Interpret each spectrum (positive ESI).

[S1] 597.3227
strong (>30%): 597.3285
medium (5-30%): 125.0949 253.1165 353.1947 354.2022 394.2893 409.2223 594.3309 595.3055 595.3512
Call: Best ion formula, uncertain: C29H50NaO11+. Another ion of the same compound would help confirm this. Estimated probability 0.51. Retention 318 s.

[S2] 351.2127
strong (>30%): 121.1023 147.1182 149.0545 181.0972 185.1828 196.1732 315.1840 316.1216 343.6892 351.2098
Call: Fragments with one fitting formula: 121.1023 C9H13+. Retention 321 s.

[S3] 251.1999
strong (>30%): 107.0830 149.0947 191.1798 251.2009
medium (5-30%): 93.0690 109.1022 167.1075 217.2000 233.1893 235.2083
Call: Losses from the precursor: H2O to 233.1893, C2H4O2 to 191.1798. Ion formula C16H27O2+; adduct and structure open. Retention 339 s.

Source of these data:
Organism or sample type: Homo sapiens
Mass spectrometer: maXis
Material: skin swab, upper back
Clinical group: healthy
Time: Week 9
Method: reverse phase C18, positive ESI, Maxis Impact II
Data set: Lululemon clothes study
Keywords: clothes, beauty
